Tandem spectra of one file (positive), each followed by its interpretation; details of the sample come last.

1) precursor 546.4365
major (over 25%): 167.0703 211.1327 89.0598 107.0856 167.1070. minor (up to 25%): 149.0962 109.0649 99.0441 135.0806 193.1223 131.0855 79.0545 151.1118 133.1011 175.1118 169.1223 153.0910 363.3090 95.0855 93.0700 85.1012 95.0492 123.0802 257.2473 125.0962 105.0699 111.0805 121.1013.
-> Ion formula probably C30H60NO7+. This ion alone may not settle the call. Elutes at 690 s.
Peak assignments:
79.0545 C6H7+
85.1012 C6H13+
93.0700 C7H9+
95.0492 C6H7O+
95.0855 C7H11+
99.0441 C5H7O2+
105.0699 C8H9+
107.0856 C8H11+
109.0649 C7H9O+
111.0805 C7H11O+
125.0962 C8H13O+
131.0855 C10H11+
149.0962 C10H13O+
151.1118 C10H15O+
153.0910 C9H13O2+
167.0703 C9H11O3+
167.1070 C10H15O2+
169.1223 C10H17O2+
175.1118 C12H15O+
193.1223 C12H17O2+
211.1327 C12H19O3+
257.2473 C16H33O2+

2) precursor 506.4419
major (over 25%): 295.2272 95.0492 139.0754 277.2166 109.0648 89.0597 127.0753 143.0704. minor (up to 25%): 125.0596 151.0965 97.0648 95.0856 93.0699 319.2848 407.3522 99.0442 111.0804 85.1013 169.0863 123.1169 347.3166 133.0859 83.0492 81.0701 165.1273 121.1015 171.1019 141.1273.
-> Ion formula probably C28H60NO6+. This ion alone may not settle the call. Elutes at 691 s.
Peak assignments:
81.0701 C6H9+
83.0492 C5H7O+
85.1013 C6H13+
93.0699 C7H9+
95.0492 C6H7O+
95.0856 C7H11+
97.0648 C6H9O+
99.0442 C5H7O2+
109.0648 C7H9O+
111.0804 C7H11O+
123.1169 C9H15+
125.0596 C7H9O2+
127.0753 C7H11O2+
139.0754 C8H11O2+
141.1273 C9H17O+
143.0704 C7H11O3+
151.0965 C6H15O4+
165.1273 C11H17O+
169.0863 C9H13O3+
171.1019 C9H15O3+
277.2166 C18H29O2+
319.2848 C18H39O4+ loss of C10H21NO2
347.3166 C20H43O4+ loss of C8H17NO2
407.3522 C26H47O3+ loss of C2H13NO3

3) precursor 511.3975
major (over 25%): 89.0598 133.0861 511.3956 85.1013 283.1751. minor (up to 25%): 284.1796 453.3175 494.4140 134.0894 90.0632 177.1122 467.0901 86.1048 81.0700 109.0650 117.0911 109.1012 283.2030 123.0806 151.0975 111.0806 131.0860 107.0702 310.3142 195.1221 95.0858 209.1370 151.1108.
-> Ion formula probably C28H56NaO6+. Elutes at 692 s.
Peak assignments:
81.0700 C6H9+
85.1013 C6H13+
95.0858 C7H11+
107.0702 C4H11O3+
109.0650 C7H9O+
109.1012 C8H13+
111.0806 C7H11O+
117.0911 C6H13O2+
131.0860 C10H11+
151.0975 C6H15O4+
151.1108 C10H15O+
195.1221 C8H19O5+
453.3175 C24H46NaO6+ loss of C4H10
511.3956 C28H56NaO6+ precursor

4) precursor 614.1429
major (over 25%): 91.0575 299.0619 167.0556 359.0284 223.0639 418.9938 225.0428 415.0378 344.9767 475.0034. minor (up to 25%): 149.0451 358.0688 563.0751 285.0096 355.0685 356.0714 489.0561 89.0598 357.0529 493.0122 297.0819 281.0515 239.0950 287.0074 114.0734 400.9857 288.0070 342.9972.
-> Reads as siloxane background ion. Elutes at 692 s.

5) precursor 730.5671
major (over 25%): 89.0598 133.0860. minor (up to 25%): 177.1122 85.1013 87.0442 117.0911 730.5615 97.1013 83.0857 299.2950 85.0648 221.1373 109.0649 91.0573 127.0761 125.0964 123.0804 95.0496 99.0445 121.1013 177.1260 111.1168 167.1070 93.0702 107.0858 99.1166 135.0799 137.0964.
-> Tentatively CCCCCCCCCCCCCCCOCCOCCOCCOCCOCCOCCOCCOCCOCCOCCOCCO or a related isomer (C37H76O12, [M+NH4]+). Likely class: Organooxygen compounds. Elutes at 693 s.
Possible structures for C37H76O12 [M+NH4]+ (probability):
CCCCCCCCCCCCCCCOCCOCCOCCOCCOCCOCCOCCOCCOCCOCCOCCO 41%
none of these 59%
Peak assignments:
83.0857 C6H11+
85.0648 C5H9O+
85.1013 C6H13+
87.0442 C4H7O2+
89.0598 C4H9O2+
97.1013 C7H13+
109.0649 C7H9O+
117.0911 C6H13O2+
177.1122 C8H17O4+
299.2950 C19H39O2+
730.5615 C37H80NO12+ precursor

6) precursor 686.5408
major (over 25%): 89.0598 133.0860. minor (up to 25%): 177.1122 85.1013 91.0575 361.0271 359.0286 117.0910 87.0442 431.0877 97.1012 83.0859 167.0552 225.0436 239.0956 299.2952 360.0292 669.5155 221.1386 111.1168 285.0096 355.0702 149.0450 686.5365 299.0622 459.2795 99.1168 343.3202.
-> Tentatively CCCCCCCCCCCCCCCOCCOCCOCCOCCOCCOCCOCCOCCOCCOCCO or a related isomer (C35H72O11, [M+NH4]+). Likely class: Organooxygen compounds. Elutes at 693 s.
Possible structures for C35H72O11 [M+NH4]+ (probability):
CCCCCCCCCCCCCCCOCCOCCOCCOCCOCCOCCOCCOCCOCCOCCO 60%
none of these 40%
Peak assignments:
83.0859 C6H11+
85.1013 C6H13+
87.0442 C4H7O2+
89.0598 C4H9O2+
97.1012 C7H13+
117.0910 C6H13O2+
167.0552 C5H11O6+
177.1122 C8H17O4+
221.1386 C10H21O5+
299.2952 C19H39O2+
669.5155 C35H73O11+ loss of NH3
686.5365 C35H76NO11+ precursor

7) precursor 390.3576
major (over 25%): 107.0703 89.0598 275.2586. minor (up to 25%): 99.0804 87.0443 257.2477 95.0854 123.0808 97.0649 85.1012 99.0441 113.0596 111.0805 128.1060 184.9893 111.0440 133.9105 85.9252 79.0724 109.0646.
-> Likely formula C22H44O4 ([M+NH4]+, ion C22H48NO4+). Elutes at 693 s.
Peak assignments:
85.1012 C6H13+
87.0443 C4H7O2+
95.0854 C7H11+
97.0649 C6H9O+
99.0441 C5H7O2+
99.0804 C6H11O+
107.0703 C4H11O3+
109.0646 C7H9O+
111.0440 C6H7O2+
111.0805 C7H11O+
113.0596 C6H9O2+
257.2477 C16H33O2+ loss of C6H15NO2
275.2586 C16H35O3+ loss of C6H13NO

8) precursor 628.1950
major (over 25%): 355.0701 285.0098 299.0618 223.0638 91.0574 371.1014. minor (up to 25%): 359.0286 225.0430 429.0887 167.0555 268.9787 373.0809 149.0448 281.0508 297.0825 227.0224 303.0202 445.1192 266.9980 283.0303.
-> Reads as siloxane background ion. Elutes at 694 s.

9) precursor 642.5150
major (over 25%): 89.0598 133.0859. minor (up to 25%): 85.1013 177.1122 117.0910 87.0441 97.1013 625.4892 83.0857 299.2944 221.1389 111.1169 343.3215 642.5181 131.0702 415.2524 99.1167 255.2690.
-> Tentatively CCCCCCCCCCCCCCCOCCOCCOCCOCCOCCOCCOCCOCCOCCO or a related isomer (C33H68O10, [M+NH4]+). Likely class: Organooxygen compounds. Elutes at 694 s.
Possible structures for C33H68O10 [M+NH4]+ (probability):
CCCCCCCCCCCCCCCOCCOCCOCCOCCOCCOCCOCCOCCOCCO 52%
none of these 48%
Peak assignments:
83.0857 C6H11+
85.1013 C6H13+
87.0441 C4H7O2+
89.0598 C4H9O2+
97.1013 C7H13+
117.0910 C6H13O2+
177.1122 C8H17O4+
299.2944 C19H39O2+
625.4892 C33H69O10+ loss of NH3
642.5181 C33H72NO10+ precursor

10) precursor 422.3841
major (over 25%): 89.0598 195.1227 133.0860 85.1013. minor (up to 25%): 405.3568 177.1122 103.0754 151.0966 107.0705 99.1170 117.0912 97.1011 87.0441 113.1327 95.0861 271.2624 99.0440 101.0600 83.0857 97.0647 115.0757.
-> Tentatively 2-[2-[2-(2-pentadecoxyethoxy)ethoxy]ethoxy]ethanol, CCCCCCCCCCCCCCCOCCOCCOCCOCCO or a related isomer (C23H48O5, [M+NH4]+). Likely class: Organooxygen compounds. Elutes at 694 s.
Possible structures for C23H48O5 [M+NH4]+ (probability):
2-[2-[2-(2-pentadecoxyethoxy)ethoxy]ethoxy]ethanol, CCCCCCCCCCCCCCCOCCOCCOCCOCCO 54%
none of these 46%
Peak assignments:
85.1013 C6H13+
99.1170 C7H15+
103.0754 C5H11O2+
107.0705 C4H11O3+
117.0912 C6H13O2+
151.0966 C6H15O4+
195.1227 C8H19O5+
405.3568 C23H49O5+ loss of NH3

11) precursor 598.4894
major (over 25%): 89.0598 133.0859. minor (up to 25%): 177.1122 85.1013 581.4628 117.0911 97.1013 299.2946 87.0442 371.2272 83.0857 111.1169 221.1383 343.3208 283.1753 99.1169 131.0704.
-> Tentatively CCCCCCCCCCCCCCCOCCOCCOCCOCCOCCOCCOCCOCCO or a related isomer (C31H64O9, [M+NH4]+). Likely class: Organooxygen compounds. Elutes at 695 s.
Possible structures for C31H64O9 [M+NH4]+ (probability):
CCCCCCCCCCCCCCCOCCOCCOCCOCCOCCOCCOCCOCCO 68%
none of these 32%
Peak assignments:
83.0857 C6H11+
85.1013 C6H13+
87.0442 C4H7O2+
97.1013 C7H13+
111.1169 C8H15+
117.0911 C6H13O2+
299.2946 C19H39O2+
371.2272 C16H35O9+
581.4628 C31H65O9+ loss of NH3

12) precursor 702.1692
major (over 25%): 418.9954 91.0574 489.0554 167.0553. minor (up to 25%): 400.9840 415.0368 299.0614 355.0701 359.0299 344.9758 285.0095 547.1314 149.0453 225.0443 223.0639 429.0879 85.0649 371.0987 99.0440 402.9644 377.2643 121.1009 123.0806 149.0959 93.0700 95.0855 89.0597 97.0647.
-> By mass alone: 99.0440 C5H7O2+, 85.0649 C5H9O+. Elutes at 695 s.

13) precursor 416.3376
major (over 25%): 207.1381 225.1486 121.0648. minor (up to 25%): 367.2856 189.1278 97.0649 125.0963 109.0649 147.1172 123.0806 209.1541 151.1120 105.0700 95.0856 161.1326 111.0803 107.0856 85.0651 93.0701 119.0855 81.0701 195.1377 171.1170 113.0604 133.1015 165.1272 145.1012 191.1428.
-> Likely formula C23H42O5 ([M+NH4]+, ion C23H46NO5+). Elutes at 696 s.
Peak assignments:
81.0701 C6H9+
85.0651 C5H9O+
93.0701 C7H9+
95.0856 C7H11+
97.0649 C6H9O+
105.0700 C8H9+
107.0856 C8H11+
109.0649 C7H9O+
111.0803 C7H11O+
113.0604 C6H9O2+
119.0855 C9H11+
121.0648 C8H9O+
125.0963 C8H13O+
145.1012 C11H13+
147.1172 C11H15+
151.1120 C10H15O+
161.1326 C12H17+
165.1272 C11H17O+
171.1170 C13H15+
189.1278 C13H17O+
191.1428 C13H19O+
195.1377 C12H19O2+
207.1381 C13H19O2+
209.1541 C13H21O2+
225.1486 C13H21O3+ loss of C10H25NO2

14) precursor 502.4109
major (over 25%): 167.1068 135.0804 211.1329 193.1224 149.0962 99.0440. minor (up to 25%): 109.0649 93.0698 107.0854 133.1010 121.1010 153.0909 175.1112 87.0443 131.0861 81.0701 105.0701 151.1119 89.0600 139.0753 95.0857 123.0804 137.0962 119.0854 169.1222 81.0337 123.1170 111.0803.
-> Likely formula C28H52O6 ([M+NH4]+, ion C28H56NO6+). A better scan would help confirm this. Elutes at 697 s.
Peak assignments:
81.0337 C5H5O+
81.0701 C6H9+
87.0443 C4H7O2+
93.0698 C7H9+
95.0857 C7H11+
99.0440 C5H7O2+
105.0701 C8H9+
107.0854 C8H11+
109.0649 C7H9O+
111.0803 C7H11O+
119.0854 C9H11+
123.1170 C9H15+
131.0861 C10H11+
137.0962 C9H13O+
139.0753 C8H11O2+
149.0962 C10H13O+
151.1119 C10H15O+
153.0909 C9H13O2+
167.1068 C10H15O2+
169.1222 C10H17O2+
175.1112 C12H15O+
193.1224 C12H17O2+
211.1329 C12H19O3+

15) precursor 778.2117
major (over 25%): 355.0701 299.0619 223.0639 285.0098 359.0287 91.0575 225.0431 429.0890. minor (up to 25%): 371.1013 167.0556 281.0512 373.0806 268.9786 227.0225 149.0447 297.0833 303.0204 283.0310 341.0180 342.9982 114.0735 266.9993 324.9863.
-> Reads as siloxane background ion. Elutes at 697 s.

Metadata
Source given for the study: environmental samples
Acquired on: Q Exactive
Preparation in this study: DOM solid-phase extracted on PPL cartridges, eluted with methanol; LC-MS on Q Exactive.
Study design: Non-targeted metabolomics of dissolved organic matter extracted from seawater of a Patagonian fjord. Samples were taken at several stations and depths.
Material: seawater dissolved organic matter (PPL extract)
Setting: water depth 12 m
Extract: PPL solid-phase extraction, methanol
Study: DOM - Patagonia Fjord
Tags: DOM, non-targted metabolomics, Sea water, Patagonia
